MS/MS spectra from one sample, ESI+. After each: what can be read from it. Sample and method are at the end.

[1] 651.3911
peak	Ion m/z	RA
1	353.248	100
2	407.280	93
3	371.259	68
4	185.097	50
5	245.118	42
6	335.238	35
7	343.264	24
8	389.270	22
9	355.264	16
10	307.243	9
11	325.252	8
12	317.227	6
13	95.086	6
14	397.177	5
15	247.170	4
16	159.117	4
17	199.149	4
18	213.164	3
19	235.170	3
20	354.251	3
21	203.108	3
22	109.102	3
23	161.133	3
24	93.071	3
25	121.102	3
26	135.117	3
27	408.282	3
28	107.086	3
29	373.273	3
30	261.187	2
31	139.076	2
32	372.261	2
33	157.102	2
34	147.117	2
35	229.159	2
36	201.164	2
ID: Tentative composition C39H55O8+. Estimated probability 0.63. RT 17.1 min.
Peak assignments: 95.086 C7H11+; 185.097 C13H13O+; 245.118 C15H17O3+; 307.243 C23H31+; 317.227 C24H29+; 335.238 C24H31O+; 343.264 C23H35O2+; 353.248 C24H33O2+; 355.264 C24H35O2+; 371.259 C24H35O3+; 389.270 C24H37O4+; 407.280 C24H39O5+

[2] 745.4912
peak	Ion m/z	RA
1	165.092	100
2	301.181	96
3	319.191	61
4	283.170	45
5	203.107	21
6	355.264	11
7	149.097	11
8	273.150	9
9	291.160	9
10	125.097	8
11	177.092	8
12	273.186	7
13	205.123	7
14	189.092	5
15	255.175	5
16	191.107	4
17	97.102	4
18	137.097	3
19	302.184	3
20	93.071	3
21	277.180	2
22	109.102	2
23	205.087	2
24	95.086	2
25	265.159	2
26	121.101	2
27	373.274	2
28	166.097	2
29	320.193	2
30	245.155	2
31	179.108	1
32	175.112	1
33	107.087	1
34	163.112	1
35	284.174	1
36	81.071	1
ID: Tentative formulas, best first: C43H69O10+ (score 0.69, explains 98%). Top candidate: [M+H]+ of C43H68O10. If C43H69O10+: main product ions: 355.264 C24H35O2+, 319.191 C19H27O4+, 301.181 C19H25O3+, 291.160 C17H23O4+, 283.170 C19H23O2+, 273.186 C18H25O2+, 273.150 C17H21O3+, 255.175 C18H23O+, 205.123 C13H17O2+, 203.107 C13H15O2+, 189.092 C12H13O2+, 177.092 C11H13O2+, 165.092 C10H13O2+, 149.097 C10H13O+, 125.097 C8H13O+. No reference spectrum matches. RT 17.2 min.

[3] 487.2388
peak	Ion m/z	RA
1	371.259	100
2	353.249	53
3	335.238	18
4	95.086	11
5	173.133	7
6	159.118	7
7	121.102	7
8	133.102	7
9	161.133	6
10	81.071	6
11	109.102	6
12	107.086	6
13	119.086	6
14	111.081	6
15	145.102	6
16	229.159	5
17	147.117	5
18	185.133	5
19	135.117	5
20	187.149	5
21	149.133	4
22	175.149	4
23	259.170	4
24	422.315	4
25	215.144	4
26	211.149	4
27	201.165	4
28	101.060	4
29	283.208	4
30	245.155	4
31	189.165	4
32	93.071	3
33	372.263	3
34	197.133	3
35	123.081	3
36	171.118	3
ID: Fragments with one fitting formula: 173.133 C13H17+, 161.133 C12H17+, 159.118 C12H15+, 145.102 C11H13+, 133.102 C10H13+, 121.102 C9H13+, 119.086 C9H11+, 111.081 C7H11O+, 109.102 C8H13+, 107.086 C8H11+, 95.086 C7H11+, 81.071 C6H9+. Tentative formulas, best first: C25H35N4O4S+ (score 0.12, explains 100%). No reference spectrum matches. RT 17.2 min.

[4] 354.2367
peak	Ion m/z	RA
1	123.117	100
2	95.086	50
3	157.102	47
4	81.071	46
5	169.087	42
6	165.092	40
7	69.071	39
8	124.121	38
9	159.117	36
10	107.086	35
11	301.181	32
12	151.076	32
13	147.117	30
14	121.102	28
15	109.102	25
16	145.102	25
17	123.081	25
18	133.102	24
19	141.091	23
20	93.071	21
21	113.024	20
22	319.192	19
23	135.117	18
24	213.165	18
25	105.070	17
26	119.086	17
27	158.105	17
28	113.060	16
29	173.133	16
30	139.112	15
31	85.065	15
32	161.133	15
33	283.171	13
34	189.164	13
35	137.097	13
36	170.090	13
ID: Tentative composition C20H33O5+. What was isolated is the M+1 isotope of that ion. Estimated probability 0.70. RT 17.2 min.

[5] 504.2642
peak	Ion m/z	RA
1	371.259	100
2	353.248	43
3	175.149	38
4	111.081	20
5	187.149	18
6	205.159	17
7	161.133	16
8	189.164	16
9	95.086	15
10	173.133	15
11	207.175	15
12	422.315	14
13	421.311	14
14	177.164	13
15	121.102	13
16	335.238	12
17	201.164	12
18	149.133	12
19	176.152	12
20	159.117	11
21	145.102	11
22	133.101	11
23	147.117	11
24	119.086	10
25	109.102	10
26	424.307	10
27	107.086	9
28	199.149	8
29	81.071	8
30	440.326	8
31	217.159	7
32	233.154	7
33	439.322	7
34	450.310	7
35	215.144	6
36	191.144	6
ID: C24H42NO8S+; most likely C24H38O8S as [M+NH4]+. No structure assigned. Estimated probability 0.76. RT 17.3 min.
Peak assignments: 81.071 C6H9+; 95.086 C7H11+; 107.086 C8H11+; 109.102 C8H13+; 111.081 C7H11O+; 119.086 C9H11+; 121.102 C9H13+; 133.101 C10H13+; 145.102 C11H13+; 147.117 C11H15+; 149.133 C11H17+; 159.117 C12H15+; 161.133 C12H17+; 173.133 C13H17+; 175.149 C13H19+; 177.164 C13H21+; 187.149 C14H19+; 189.164 C14H21+; 191.144 C13H19O+; 199.149 C15H19+; 201.164 C15H21+; 205.159 C14H21O+; 207.175 C14H23O+; 215.144 C15H19O+; 217.159 C15H21O+; 233.154 C15H21O2+; 424.307 C24H42NO5+ (loss of SO3)

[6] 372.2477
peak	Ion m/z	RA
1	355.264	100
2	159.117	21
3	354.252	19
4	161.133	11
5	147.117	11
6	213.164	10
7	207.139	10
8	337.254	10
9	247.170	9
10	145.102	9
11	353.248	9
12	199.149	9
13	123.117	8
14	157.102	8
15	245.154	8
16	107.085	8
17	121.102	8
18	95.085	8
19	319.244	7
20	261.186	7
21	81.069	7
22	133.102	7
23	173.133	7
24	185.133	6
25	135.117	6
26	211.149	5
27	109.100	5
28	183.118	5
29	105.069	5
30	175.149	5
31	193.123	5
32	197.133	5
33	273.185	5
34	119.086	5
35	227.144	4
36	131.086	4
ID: Fragments with one fitting formula: 173.133 C13H17+, 161.133 C12H17+, 159.117 C12H15+, 157.102 C12H13+, 147.117 C11H15+, 145.102 C11H13+, 135.117 C10H15+, 133.102 C10H13+, 123.117 C9H15+, 121.102 C9H13+. Formula: undetermined. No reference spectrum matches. RT 17.3 min.

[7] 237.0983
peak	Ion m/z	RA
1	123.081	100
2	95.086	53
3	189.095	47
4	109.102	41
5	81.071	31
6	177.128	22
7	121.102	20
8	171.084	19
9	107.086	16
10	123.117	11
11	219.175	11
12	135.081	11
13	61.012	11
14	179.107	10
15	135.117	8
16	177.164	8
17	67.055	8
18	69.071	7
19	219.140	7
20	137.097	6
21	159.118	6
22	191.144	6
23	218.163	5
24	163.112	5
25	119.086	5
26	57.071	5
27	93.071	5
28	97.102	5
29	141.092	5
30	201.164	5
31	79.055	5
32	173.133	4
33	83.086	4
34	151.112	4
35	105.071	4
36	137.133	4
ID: C10H21O2S2+; most likely C10H20O2S2 as [M+H]+. No structure assigned. Estimated probability 0.77. RT 17.3 min.
Peak assignments: 57.071 C4H9+; 61.012 C2H5S+; 67.055 C5H7+; 69.071 C5H9+; 79.055 C6H7+; 81.071 C6H9+; 83.086 C6H11+; 93.071 C7H9+; 95.086 C7H11+; 97.102 C7H13+; 105.071 C8H9+; 107.086 C8H11+; 109.102 C8H13+; 119.086 C9H11+; 121.102 C9H13+; 123.081 C8H11O+; 123.117 C9H15+; 135.117 C10H15+; 137.097 C9H13O+; 141.092 C8H13O2+ (loss of C2H8S2); 151.112 C10H15O+ (loss of H6OS2); 171.084 C9H15OS+ (loss of CH6OS); 189.095 C9H17O2S+ (loss of CH4S)
Ranked candidates for C10H20O2S2 [M+H]+: 0.11 6,8-bis(methylsulfanyl)octanoic acid, CSCCC(CCCCC(=O)O)SC; 0.04 CSC(CCCCCCC(=O)O)SC (in silico); 0.85 something else

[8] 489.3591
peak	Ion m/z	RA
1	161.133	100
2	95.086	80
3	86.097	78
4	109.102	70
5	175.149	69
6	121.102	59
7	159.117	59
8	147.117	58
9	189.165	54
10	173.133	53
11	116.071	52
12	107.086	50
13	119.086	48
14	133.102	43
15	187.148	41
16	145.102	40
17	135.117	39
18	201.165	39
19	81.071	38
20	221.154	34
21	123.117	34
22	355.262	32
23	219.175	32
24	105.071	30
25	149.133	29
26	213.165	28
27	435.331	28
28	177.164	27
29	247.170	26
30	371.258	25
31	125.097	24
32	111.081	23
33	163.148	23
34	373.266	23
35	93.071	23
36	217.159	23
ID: Fragments with one fitting formula: 173.133 C13H17+, 163.148 C12H19+, 161.133 C12H17+, 159.117 C12H15+, 149.133 C11H17+, 147.117 C11H15+, 145.102 C11H13+, 135.117 C10H15+, 133.102 C10H13+, 125.097 C8H13O+, 123.117 C9H15+, 121.102 C9H13+, 119.086 C9H11+, 116.071 C5H10NO2+, 111.081 C7H11O+, 109.102 C8H13+, 107.086 C8H11+, 105.071 C8H9+, 95.086 C7H11+, 93.071 C7H9+, 86.097 C5H12N+, 81.071 C6H9+. Commonly read as 86.097 (leucine or isoleucine immonium), though other structures fit. Formula: undetermined. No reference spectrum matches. RT 17.3 min.

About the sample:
Sample origin: Mus musculus
Acquired on: Q-Exactive
Study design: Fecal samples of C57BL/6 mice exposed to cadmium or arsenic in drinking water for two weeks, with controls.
Medium: drinking water
Time: 2 weeks exposure
Strain: C57BL/6
Method: nanoLC Q-Exactive positive DDA
Material: feces
Project: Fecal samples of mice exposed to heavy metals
